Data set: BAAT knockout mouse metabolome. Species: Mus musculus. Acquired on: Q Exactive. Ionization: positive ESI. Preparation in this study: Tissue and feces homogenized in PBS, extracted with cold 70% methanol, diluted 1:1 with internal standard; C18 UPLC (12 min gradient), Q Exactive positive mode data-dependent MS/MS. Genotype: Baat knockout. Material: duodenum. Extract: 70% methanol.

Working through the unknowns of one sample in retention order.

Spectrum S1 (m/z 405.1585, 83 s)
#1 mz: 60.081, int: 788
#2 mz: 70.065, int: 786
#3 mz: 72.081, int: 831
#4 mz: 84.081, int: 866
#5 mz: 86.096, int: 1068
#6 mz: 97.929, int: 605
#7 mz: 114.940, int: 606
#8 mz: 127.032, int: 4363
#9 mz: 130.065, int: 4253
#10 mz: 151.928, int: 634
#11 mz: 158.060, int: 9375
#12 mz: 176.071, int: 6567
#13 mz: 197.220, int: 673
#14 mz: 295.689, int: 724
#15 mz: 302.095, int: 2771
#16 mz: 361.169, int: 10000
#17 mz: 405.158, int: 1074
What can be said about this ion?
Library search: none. Candidate ion formulas, none certain: C19H25N4O4S+ (score 0.70, explains 83%). If right, neutral C19H24N4O4S, [M+H]+. Assuming C19H25N4O4S+: assigned ions: 361.169 C18H25N4O2S+, 302.095 C15H16N3O2S+, 176.071 C10H10NO2+, 158.060 C10H8NO+, 130.065 C9H8N+, 127.032 C5H7N2S+, 86.096 C5H12N+, 84.081 C5H10N+, 72.081 C4H10N+, 70.065 C4H8N+, 60.081 C3H10N+. Losses from the precursor: CO2 to 361.169.

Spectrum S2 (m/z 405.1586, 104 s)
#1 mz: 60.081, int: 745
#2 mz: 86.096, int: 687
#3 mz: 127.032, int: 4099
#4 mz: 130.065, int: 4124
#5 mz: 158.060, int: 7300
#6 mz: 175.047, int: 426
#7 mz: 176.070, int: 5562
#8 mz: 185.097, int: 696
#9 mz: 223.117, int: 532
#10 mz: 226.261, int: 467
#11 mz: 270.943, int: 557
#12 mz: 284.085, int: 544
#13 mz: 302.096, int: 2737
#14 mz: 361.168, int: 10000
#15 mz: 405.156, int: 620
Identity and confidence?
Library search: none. No formula scored well. Losses from the precursor: CO2 to 361.168. Fragments with one fitting formula: 130.065 C9H8N+, 86.096 C5H12N+, 60.081 C3H10N+.

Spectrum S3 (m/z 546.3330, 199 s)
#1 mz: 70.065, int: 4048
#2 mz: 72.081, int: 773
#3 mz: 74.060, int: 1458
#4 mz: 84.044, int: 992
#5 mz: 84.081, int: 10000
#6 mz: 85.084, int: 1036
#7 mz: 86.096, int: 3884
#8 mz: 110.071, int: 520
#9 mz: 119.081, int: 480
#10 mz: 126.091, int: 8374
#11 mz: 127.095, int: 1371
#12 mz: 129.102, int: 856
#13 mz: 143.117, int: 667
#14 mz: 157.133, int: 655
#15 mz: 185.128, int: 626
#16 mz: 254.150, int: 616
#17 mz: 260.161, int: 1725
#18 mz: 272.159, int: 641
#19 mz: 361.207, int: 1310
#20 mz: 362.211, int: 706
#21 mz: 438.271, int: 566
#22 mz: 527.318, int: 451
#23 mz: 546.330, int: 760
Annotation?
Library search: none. Candidate ion formulas, none certain: C33H44N3O4+ (score 0.10, explains 84%). Fragments with one fitting formula: 157.133 C8H17N2O+, 129.102 C6H13N2O+, 126.091 C7H12NO+, 110.071 C5H8N3+, 86.096 C5H12N+, 84.081 C5H10N+, 84.044 C4H6NO+, 74.060 C3H8NO+, 72.081 C4H10N+, 70.065 C4H8N+.

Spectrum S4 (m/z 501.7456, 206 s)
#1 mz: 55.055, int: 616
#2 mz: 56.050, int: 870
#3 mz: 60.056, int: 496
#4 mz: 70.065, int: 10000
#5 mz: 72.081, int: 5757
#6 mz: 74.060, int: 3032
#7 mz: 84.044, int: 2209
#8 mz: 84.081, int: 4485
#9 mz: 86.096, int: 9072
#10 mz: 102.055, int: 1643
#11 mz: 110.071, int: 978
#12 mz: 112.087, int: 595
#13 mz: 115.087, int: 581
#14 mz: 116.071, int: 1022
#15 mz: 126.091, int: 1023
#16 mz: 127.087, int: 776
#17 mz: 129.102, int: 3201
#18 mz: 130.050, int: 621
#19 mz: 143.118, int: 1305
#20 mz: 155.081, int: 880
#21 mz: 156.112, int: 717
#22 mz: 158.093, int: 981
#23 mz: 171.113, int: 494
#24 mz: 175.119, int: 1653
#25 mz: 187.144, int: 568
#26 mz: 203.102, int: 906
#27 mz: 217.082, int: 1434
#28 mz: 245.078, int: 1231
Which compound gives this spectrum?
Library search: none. No formula scored well. Fragments with one fitting formula: 155.081 C7H11N2O2+, 143.118 C7H15N2O+, 130.050 C5H8NO3+, 129.102 C6H13N2O+, 127.087 C6H11N2O+, 116.071 C5H10NO2+, 115.087 C5H11N2O+, 112.087 C5H10N3+, 110.071 C5H8N3+, 102.055 C4H8NO2+, 86.096 C5H12N+, 84.081 C5H10N+, 84.044 C4H6NO+, 74.060 C3H8NO+, 72.081 C4H10N+, 70.065 C4H8N+, 56.050 C3H6N+, 55.055 C4H7+.

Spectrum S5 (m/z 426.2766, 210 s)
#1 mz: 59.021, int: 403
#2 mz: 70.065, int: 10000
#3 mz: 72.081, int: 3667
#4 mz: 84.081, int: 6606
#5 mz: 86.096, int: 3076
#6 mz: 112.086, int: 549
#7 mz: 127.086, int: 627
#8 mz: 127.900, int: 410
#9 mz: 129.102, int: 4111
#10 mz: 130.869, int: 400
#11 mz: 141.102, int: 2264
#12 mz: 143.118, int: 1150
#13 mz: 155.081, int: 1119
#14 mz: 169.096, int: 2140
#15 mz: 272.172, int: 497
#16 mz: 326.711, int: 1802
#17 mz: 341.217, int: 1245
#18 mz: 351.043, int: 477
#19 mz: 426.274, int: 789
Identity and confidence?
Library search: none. No formula scored well. Fragments with one fitting formula: 155.081 C7H11N2O2+, 143.118 C7H15N2O+, 129.102 C6H13N2O+, 112.086 C5H10N3+, 86.096 C5H12N+, 84.081 C5H10N+, 72.081 C4H10N+, 70.065 C4H8N+.

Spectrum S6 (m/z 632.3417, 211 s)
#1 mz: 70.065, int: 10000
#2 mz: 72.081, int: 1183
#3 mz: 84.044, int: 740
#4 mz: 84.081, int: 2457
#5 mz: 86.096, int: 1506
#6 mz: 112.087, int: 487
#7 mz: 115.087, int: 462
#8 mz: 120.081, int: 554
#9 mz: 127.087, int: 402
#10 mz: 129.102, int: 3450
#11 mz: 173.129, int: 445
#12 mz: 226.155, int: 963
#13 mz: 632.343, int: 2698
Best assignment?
Best ion formula, uncertain: C30H46N7O8+.
Assigned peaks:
70.065 = C4H8N+
72.081 = C4H10N+
84.044 = C4H6NO+
84.081 = C5H10N+
86.096 = C5H12N+
112.087 = C5H10N3+
115.087 = C5H11N2O+
120.081 = C8H10N+
127.087 = C6H11N2O+
129.102 = C6H13N2O+
173.129 = C8H17N2O2+
226.155 = C11H20N3O2+
632.343 = precursor

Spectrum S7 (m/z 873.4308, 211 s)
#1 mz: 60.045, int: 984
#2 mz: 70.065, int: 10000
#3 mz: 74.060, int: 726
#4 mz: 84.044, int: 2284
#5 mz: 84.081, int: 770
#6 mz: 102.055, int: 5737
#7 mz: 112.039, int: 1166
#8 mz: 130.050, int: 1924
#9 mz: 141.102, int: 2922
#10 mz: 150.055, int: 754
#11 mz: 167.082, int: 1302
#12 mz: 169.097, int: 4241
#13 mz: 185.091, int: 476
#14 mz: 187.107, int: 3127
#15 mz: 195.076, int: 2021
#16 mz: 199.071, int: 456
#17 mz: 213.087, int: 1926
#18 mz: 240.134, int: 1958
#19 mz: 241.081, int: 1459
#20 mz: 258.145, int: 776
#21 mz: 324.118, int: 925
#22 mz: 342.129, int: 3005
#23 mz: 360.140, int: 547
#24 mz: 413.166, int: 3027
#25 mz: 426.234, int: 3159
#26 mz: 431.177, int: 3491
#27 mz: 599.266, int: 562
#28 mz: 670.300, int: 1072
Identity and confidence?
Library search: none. No formula scored well. Fragments with one fitting formula: 169.097 C8H13N2O2+, 167.082 C8H11N2O2+, 141.102 C7H13N2O+, 130.050 C5H8NO3+, 112.039 C5H6NO2+, 102.055 C4H8NO2+, 84.081 C5H10N+, 84.044 C4H6NO+, 74.060 C3H8NO+, 70.065 C4H8N+, 60.045 C2H6NO+.

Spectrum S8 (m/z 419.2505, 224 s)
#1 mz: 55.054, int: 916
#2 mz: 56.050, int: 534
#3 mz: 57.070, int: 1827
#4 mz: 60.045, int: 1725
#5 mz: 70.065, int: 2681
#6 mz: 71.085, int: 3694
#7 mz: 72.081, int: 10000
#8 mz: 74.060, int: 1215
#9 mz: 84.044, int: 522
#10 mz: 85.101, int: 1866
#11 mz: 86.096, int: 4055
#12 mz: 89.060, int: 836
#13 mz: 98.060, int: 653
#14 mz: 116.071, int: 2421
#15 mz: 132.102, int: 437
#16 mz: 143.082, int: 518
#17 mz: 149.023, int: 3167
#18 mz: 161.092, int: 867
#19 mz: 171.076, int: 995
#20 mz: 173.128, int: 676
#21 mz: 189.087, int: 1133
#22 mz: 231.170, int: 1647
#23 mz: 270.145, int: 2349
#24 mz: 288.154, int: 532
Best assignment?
Likely formula C18H34N4O7 ([M+H]+, ion C18H35N4O7+). This scan alone may not settle the call.
Assigned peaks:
55.054 = C4H7+
56.050 = C3H6N+
57.070 = C4H9+
60.045 = C2H6NO+
70.065 = C4H8N+
71.085 = C5H11+
72.081 = C4H10N+
74.060 = C3H8NO+
84.044 = C4H6NO+
85.101 = C6H13+
86.096 = C5H12N+
89.060 = C4H9O2+
98.060 = C5H8NO+
116.071 = C5H10NO2+
132.102 = C6H14NO2+
143.082 = C6H11N2O2+
149.023 = C8H5O3+
161.092 = C6H13N2O3+
171.076 = C7H11N2O3+
173.128 = C8H17N2O2+
189.087 = C7H13N2O4+
231.170 = C11H23N2O3+
270.145 = C12H20N3O4+
288.154 = C12H22N3O5+

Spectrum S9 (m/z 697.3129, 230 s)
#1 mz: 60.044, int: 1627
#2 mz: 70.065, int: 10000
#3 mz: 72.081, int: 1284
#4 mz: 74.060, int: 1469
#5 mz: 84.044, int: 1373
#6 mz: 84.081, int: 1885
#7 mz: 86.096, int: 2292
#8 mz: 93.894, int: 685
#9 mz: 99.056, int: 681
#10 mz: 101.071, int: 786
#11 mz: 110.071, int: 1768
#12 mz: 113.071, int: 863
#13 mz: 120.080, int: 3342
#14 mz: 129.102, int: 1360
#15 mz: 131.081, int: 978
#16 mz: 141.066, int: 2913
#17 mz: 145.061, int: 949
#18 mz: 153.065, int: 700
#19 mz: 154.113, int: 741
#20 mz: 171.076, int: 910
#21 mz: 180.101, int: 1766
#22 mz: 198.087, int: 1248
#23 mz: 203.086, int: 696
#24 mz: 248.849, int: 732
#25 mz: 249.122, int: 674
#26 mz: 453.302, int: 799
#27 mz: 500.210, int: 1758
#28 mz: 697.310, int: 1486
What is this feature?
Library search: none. Candidate ion formulas, none certain: C28H49N4O16+ (score 0.26, explains 97%). Fragments with one fitting formula: 171.076 C7H11N2O3+, 145.061 C5H9N2O3+, 141.066 C6H9N2O2+, 131.081 C5H11N2O2+, 120.080 C8H10N+, 113.071 C5H9N2O+, 110.071 C5H8N3+, 101.071 C4H9N2O+, 99.056 C4H7N2O+, 86.096 C5H12N+, 84.081 C5H10N+, 84.044 C4H6NO+, 74.060 C3H8NO+, 72.081 C4H10N+, 70.065 C4H8N+, 60.044 C2H6NO+.

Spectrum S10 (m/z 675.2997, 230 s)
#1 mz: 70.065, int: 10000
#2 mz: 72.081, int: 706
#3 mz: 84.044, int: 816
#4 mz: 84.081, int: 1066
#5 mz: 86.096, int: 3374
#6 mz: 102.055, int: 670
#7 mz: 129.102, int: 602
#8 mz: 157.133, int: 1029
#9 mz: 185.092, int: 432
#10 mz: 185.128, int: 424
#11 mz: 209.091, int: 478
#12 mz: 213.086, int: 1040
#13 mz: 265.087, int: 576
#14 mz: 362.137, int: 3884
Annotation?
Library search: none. Candidate ion formulas, none certain: C37H47N4O4S2+ (score 0.09, explains 97%). Fragments with one fitting formula: 157.133 C8H17N2O+, 129.102 C6H13N2O+, 102.055 C4H8NO2+, 86.096 C5H12N+, 84.081 C5H10N+, 84.044 C4H6NO+, 72.081 C4H10N+, 70.065 C4H8N+.

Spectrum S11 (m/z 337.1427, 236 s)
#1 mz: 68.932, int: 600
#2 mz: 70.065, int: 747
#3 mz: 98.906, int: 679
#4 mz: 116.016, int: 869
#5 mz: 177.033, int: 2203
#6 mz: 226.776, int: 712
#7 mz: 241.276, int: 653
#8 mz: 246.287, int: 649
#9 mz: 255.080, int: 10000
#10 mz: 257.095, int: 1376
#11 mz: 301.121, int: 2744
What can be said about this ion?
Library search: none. Candidate ion formulas, none certain: C13H25N2O6S+ (score 0.49, explains 70%). Losses from the precursor: 2 H2O to 301.121. Fragments with one fitting formula: 70.065 C4H8N+.

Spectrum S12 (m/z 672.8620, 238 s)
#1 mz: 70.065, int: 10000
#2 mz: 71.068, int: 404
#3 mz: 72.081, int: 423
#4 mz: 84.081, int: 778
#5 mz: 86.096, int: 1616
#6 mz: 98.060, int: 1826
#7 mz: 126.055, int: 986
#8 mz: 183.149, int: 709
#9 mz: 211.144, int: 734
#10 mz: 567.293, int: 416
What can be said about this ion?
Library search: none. No formula scored well. Fragments with one fitting formula: 126.055 C6H8NO2+, 98.060 C5H8NO+, 86.096 C5H12N+, 84.081 C5H10N+, 70.065 C4H8N+.

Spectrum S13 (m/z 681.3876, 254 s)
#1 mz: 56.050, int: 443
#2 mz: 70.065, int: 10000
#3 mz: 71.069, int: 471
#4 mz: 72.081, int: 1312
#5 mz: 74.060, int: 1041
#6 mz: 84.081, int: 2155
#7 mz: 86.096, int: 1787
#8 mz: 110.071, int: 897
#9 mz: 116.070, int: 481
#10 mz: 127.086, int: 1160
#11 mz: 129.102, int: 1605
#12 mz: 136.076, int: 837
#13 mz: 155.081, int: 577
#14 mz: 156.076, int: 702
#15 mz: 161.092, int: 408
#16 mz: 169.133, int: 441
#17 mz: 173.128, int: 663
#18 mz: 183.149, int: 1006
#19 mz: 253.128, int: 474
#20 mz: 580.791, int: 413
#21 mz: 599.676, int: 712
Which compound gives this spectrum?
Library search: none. No formula scored well. Fragments with one fitting formula: 173.128 C8H17N2O2+, 156.076 C6H10N3O2+, 155.081 C7H11N2O2+, 136.076 C8H10NO+, 129.102 C6H13N2O+, 127.086 C6H11N2O+, 86.096 C5H12N+, 84.081 C5H10N+, 74.060 C3H8NO+, 72.081 C4H10N+, 70.065 C4H8N+.

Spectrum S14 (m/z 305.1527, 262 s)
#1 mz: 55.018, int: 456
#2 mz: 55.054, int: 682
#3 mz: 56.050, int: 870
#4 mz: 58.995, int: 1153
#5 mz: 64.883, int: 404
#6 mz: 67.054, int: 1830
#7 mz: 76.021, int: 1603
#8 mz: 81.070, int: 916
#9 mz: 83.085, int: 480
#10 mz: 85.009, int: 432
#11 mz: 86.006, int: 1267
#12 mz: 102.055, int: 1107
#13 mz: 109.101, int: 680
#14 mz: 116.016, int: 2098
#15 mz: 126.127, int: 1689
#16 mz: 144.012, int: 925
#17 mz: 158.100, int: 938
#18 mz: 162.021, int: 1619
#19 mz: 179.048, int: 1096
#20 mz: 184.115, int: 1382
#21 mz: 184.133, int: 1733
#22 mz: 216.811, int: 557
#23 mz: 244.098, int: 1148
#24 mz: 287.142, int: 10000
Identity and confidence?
Likely formula C13H24N2O4S ([M+H]+, ion C13H25N2O4S+).
Assigned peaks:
55.018 = C3H3O+
55.054 = C4H7+
56.050 = C3H6N+
58.995 = C2H3S+
67.054 = C5H7+
76.021 = C2H6NS+
81.070 = C6H9+
83.085 = C6H11+
86.006 = C3H4NS+
102.055 = C4H8NO2+
109.101 = C8H13+
116.016 = C4H6NOS+
126.127 = C8H16N+
144.012 = C5H6NO2S+
158.100 = C8H16NS+
162.021 = C5H8NO3S+
179.048 = C5H11N2O3S+
184.115 = C10H18NS+
184.133 = C10H18NO2+
287.142 = C13H23N2O3S+

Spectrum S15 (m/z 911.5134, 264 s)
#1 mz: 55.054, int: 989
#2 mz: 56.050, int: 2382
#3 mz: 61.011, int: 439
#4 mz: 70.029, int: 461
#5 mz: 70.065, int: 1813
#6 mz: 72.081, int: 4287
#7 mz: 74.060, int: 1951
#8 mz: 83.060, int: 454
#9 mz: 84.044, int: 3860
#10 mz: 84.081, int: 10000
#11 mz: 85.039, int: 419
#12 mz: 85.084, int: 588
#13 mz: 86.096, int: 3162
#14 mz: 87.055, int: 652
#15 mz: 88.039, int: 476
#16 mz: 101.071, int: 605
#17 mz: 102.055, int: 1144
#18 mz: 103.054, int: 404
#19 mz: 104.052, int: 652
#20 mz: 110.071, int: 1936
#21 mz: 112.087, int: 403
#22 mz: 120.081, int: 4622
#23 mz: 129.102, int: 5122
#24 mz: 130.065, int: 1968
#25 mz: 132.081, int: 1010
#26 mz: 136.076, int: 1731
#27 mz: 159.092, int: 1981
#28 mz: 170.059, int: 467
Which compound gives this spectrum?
Best ion formula, uncertain: C46H75N2O16+. This ion alone may not settle the call.
Assigned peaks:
55.054 = C4H7+
56.050 = C3H6N+
70.029 = C3H4NO+
70.065 = C4H8N+
72.081 = C4H10N+
74.060 = C3H8NO+
83.060 = C4H7N2+
84.044 = C4H6NO+
84.081 = C5H10N+
85.039 = C3H5N2O+
86.096 = C5H12N+
87.055 = C3H7N2O+
88.039 = C3H6NO2+
101.071 = C4H9N2O+
102.055 = C4H8NO2+
103.054 = C8H7+
120.081 = C8H10N+
129.102 = C6H13N2O+
130.065 = C9H8N+
132.081 = C9H10N+
136.076 = C8H10NO+
159.092 = C10H11N2+
170.059 = C11H8NO+
